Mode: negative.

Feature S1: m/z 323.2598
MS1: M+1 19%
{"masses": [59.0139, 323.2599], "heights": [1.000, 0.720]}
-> Composition C20H35O3-; not identified further. A better scan would help confirm this. RT = 9.9 min Energy setting: 40.

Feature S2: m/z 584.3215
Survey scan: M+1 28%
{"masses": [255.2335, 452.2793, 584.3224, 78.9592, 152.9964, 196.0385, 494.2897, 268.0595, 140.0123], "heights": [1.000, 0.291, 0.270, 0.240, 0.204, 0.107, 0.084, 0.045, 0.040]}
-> Precursor loses C5H8O4 to 452.2793. Likely formula C26H52NO11P ([M-H]-, ion C26H51NO11P-). RT = 9.9 min Energy setting: 40.
Chance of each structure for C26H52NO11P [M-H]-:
- CCCCCCCCCCCCCCCC(=O)OCC(COP(=O)(O)OCCN)OC1OCC(O)C(O)C1O (in silico) (11%)
- other (89%)

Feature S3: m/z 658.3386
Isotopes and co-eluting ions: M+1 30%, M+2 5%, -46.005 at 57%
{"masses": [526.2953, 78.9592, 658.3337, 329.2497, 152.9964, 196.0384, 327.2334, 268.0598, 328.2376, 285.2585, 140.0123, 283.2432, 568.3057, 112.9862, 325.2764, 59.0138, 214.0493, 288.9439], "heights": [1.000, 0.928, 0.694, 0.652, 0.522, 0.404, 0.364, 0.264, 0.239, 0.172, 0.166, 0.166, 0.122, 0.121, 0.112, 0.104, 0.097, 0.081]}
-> Precursor loses C5H8O4 to 526.2953. Formula: undetermined. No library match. RT = 9.9 min Energy setting: 40.

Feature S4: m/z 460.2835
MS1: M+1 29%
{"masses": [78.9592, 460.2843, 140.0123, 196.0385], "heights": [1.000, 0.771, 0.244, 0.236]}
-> Tentatively the lipid LPE O-18:3 (C23H44NO6P, [M-H]-). RT = 10.0 min Energy setting: 40.

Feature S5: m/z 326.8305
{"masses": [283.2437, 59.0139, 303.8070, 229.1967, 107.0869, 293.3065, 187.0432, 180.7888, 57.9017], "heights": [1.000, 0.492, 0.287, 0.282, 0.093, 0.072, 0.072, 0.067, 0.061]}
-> Formula: undetermined. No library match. The spectrum may be mixed. RT = 10.0 min Energy setting: 40.

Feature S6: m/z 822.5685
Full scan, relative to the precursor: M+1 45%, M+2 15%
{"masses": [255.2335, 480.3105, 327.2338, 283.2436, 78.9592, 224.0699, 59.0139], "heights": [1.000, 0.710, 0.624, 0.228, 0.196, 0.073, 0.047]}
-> Assigned ions: 480.3105 C23H47NO7P-, 283.2436 C21H31-, 255.2335 C16H31O2-, 224.0699 C7H15NO5P-, 78.9592 O3P-, 59.0139 C2H3O2-. Ion formula probably C46H81NO9P-. RT = 10.0 min Energy setting: 40.

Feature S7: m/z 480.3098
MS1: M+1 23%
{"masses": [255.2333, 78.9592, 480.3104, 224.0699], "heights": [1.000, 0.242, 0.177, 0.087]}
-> Likely formula C23H48NO7P ([M-H]-, ion C23H47NO7P-). Likely class: Glycerophospholipids. RT = 10.0 min Energy setting: 40.
Chance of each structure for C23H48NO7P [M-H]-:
- CCCCCCCCCCCCCCCC(=O)OCC(O)COP(=O)(O)OCCN(C)C (30%)
- other (70%)

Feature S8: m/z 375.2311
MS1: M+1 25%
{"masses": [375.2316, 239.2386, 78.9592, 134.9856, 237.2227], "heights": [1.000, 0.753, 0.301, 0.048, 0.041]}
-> Ion formula probably C19H36O5P-. Another ion of the same compound would help confirm this. RT = 10.1 min Energy setting: 40.

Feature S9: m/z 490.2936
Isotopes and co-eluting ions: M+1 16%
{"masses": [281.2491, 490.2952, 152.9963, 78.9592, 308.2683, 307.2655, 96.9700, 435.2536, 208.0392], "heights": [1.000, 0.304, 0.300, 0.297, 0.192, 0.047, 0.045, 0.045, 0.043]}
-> Ion formula probably C24H45NO7P-. Another ion of the same compound would help confirm this. RT = 10.1 min Energy setting: 40.

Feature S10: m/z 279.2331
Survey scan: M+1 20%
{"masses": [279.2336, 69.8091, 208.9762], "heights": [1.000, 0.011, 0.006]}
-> Composition C18H31O2-; not identified further. May be an in-source fragment. RT = 10.1 min Energy setting: 40.

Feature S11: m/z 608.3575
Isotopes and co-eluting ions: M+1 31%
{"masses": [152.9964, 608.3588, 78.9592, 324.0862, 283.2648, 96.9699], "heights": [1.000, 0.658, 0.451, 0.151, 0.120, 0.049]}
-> Candidate ion formulas, none certain: C29H55NO10P-, score 0.76. Top candidate: [M-H]- of C29H56NO10P. Under C29H55NO10P-: fragments: 283.2648 C18H35O2-, 152.9964 C3H6O5P-, 96.9699 H2O4P-, 78.9592 O3P-. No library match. RT = 10.1 min Energy setting: 40.

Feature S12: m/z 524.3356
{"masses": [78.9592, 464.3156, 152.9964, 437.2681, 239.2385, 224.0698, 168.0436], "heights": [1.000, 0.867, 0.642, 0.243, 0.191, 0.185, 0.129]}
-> Precursor loses C2H4O2 to 464.3156. Assigned ions: 464.3156 C23H47NO6P-, 437.2681 C21H42O7P-, 239.2385 C16H31O-, 224.0698 C7H15NO5P-, 152.9964 C3H6O5P-, 78.9592 O3P-. Likely formula C24H50NO6P ([M+HCOO]-, ion C25H51NO8P-). The spectrum may be mixed. RT = 10.2 min Energy setting: 40.

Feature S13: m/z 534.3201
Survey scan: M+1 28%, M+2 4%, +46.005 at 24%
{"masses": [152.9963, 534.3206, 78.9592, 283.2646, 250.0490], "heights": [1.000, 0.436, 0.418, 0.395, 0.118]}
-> Likely the lipid PE 21:1 (C26H50NO8P, [M-H]-). RT = 10.2 min Energy setting: 40.

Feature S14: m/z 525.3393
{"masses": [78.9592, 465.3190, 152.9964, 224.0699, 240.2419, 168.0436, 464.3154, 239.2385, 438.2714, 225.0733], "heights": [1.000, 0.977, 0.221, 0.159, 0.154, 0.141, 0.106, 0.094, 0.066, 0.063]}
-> Precursor loses C2H4O2 to 465.3190. Tentatively the lipid LPC O-16:1 (C24H50NO6P, [M+HCOO]-). The selected precursor is its M+1 isotope peak. The spectrum may be mixed. RT = 10.2 min Energy setting: 40.

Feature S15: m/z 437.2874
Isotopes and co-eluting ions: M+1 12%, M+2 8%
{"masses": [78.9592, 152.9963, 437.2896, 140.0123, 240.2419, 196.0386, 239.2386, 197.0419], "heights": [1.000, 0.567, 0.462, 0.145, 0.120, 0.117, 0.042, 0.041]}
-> Likely the lipid LPE O-16:1 (C21H44NO6P, [M-H]-). The selected precursor is its M+1 isotope peak. RT = 10.2 min Energy setting: 40.

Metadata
Species: Homo sapiens
Mass spectrometer: Thermo Q Exactive HF-X Orbitrap
Preparation in this study: Cells extracted with methanol:acetonitrile:water (2:2:1), dried, reconstituted in 50% methanol; UPLC BEH C18, positive and negative ESI, Q Exactive HF-X, full scan 70-1050 m/z with data-dependent MS/MS.
Treatment: beta-glucan plus physiologic carbon sources
Method: reversed phase C18, negative mode
Material: monocytes (cultured cells)
This injection: sample source: Cultured cells; chromatography: Reversed phase; ACQUITY UPLC BEH C18 (100 x 2.1mm,1.7um)
Dataset: Lactate activates trained immunity by fueling the tricarboxylic acid cycle and regulating histone lactylation
